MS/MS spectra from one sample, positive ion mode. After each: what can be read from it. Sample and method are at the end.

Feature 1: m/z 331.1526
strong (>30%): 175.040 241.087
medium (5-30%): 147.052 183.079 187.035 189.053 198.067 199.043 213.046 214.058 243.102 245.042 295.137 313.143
Best ion formula, uncertain: C19H23O5+. Retention 173 s.
Ranked candidates for C19H22O5 [M+H]+: CC(=CCc1cc2ccc(=O)oc2cc1O)CC=CC(C)(C)OO 0.10; CC(C)=CC(=O)C(Cc1c(O)ccc2ccc(=O)oc12)C(C)(C)O 0.04; something else 0.86

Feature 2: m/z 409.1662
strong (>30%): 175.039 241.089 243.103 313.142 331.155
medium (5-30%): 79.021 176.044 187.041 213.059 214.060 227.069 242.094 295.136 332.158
Best ion formula, uncertain: C22H26NaO6+. A better scan would help confirm this. Retention 174 s.
Ranked candidates for C22H26O6 [M+Na]+: COc1cc(OC)c2c(c1CC(O)C(C)(C)O)OC(c1ccccc1)CC2=O 0.26; something else 0.74

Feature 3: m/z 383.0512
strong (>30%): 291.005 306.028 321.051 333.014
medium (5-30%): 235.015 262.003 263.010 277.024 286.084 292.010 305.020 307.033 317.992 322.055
Fragments: 333.014 C16H10ClO6+, 321.051 C16H14ClO5+, 291.005 C14H8ClO5+, 277.024 C14H10ClO4+, 263.010 C13H8ClO4+, 235.015 C12H8ClO3+. Tentatively Isodihydromaldoxin, COC(=O)c1cc(O)cc(OC)c1Oc1cc(C)c(Cl)c(O)c1C(=O)O or a related isomer (C17H15ClO8, [M+H]+). Retention 191 s.

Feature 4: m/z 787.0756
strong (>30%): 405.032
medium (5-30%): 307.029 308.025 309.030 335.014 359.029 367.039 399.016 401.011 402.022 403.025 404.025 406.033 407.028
Best ion formula, uncertain: C34H30Cl2NaO16+. Another ion of the same compound would help confirm this. Retention 191 s.

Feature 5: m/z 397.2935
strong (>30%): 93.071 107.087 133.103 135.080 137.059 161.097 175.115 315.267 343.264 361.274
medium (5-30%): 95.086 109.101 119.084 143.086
Fragment formulas: 361.274 C23H37O3+, 343.264 C23H35O2+, 161.097 C11H13O+, 137.059 C8H9O2+, 135.080 C9H11O+, 93.071 C7H9+. Tentatively Radiclonic acid, CCC(C)CC(C)CC(CO)CC(C)C=C(C)C=C(CC(C)C(=O)O)C(=O)O or a related isomer (C23H40O5, [M+H]+). Retention 227 s.
Ranked candidates for C23H40O5 [M+H]+: Radiclonic acid, CCC(C)CC(C)CC(CO)CC(C)C=C(C)C=C(CC(C)C(=O)O)C(=O)O 0.47; something else 0.53

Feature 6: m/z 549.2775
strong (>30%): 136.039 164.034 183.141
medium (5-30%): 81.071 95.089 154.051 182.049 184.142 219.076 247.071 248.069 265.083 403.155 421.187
Main product ions: 247.071 C12H11N2O4+, 164.034 C8H6NO3+, 136.039 C7H6NO2+. [M+H]+ of C28H40N2O9; best candidate, uncertain: Antimycin A, CCCCCCC1C(=O)OC(C)C(NC(=O)c2cccc(NC=O)c2O)C(=O)OC(C)C1OC(=O)CC(C)C. Retention 233 s.
Ranked candidates for C28H40N2O9 [M+H]+: Antimycin A, CCCCCCC1C(=O)OC(C)C(NC(=O)c2cccc(NC=O)c2O)C(=O)OC(C)C1OC(=O)CC(C)C 0.59; Antimycin A1a, CCCCCCC1C(=O)OC(C)C(NC(=O)c2cccc(NC=O)c2O)C(=O)OC(C)C1OC(=O)C(C)CC 0.15; something else 0.26

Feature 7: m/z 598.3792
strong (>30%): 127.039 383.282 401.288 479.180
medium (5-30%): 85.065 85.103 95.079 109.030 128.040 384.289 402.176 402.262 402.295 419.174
Fragment formulas: 401.288 C22H41O6+, 127.039 C6H7O3+, 109.030 C6H5O2+, 85.103 C6H13+, 85.065 C5H9O+. Best ion formula, uncertain: C28H56NO12+. Retention 234 s.
Ranked candidates for C28H52O12 [M+NH4]+: CCCCCCCCCCCCCCCC(=O)OCC1OC(OC2(CO)OC(CO)C(O)C2O)C(O)C(O)C1O 0.16; CCCCCCCCCCCCCCCC(=O)OCC1OC(CO)(OC2OC(CO)C(O)C(O)C2O)C(O)C1O 0.11; alpha,alpha'-Trehalose 6-palmitate, CCCCCCCCCCCCCCCC(=O)OCC1OC(OC2OC(CO)C(O)C(O)C2O)C(O)C(O)C1O 0.11; 2-O-hexadecanoyl-alpha,alpha-trehalose, CCCCCCCCCCCCCCCC(=O)OC1C(OC2OC(CO)C(O)C(O)C2O)OC(CO)C(O)C1O 0.03; CCCCCCCCCCCCCCCC(=O)OC1C(O)C(CO)OC(OC2OC(CO)C(O)C(O)C2O)C1O 0.03; something else 0.56

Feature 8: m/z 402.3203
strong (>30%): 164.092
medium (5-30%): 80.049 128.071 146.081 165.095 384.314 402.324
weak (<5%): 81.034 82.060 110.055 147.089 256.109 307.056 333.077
Peaks explained: 164.092 C6H14NO4+, 146.081 C6H12NO3+. Best ion formula, uncertain: C22H44NO5+. Retention 237 s.
Ranked candidates for C22H43NO5 [M+H]+: CCCCCCCCCCCCCCCC(=O)NC1COC(CO)C(O)C1O 0.10; CCCCCCCCCCCCCCCC(=O)N1CC(O)C(O)C(O)C1CO (in silico) 0.03; something else 0.87

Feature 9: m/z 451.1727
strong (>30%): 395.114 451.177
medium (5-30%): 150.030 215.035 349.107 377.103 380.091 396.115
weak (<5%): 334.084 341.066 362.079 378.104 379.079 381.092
Fragment formulas: 395.114 C22H19O7+, 377.103 C22H17O6+, 349.107 C21H17O5+, 215.035 C12H7O4+. Ion C26H27O7+, likely [M+H]+ of C26H26O7; structure open. Retention 247 s.

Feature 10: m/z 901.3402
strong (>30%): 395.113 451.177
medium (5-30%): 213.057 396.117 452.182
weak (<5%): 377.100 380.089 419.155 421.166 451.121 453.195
Best ion formula, uncertain: C52H53O14+. Another ion of the same compound would help confirm this. Retention 250 s.

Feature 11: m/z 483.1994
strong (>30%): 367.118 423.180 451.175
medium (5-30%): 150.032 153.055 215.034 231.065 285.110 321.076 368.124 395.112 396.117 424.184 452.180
Fragments: 451.175 C26H27O7+, 423.180 C25H27O6+, 395.112 C22H19O7+, 367.118 C21H19O6+. Best ion formula, uncertain: C27H31O8+. Retention 252 s.

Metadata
MS platform: Maxis II HD Bruker q-TOF
Preparation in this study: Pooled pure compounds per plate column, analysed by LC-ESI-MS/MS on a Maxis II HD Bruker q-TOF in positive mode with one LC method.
Material: (3S,6Z)-3-methyl-6-[[2-(2-methylbut-3-en-2-yl)-1H-indol-3-yl]methylidene]piperazine-2,5-dione
Run type: standard
Data set: NIH NGC Natural Products 2406 Standards analyzed by untargeted LC-MS/MS in positive ionization mode - part 1
Tags: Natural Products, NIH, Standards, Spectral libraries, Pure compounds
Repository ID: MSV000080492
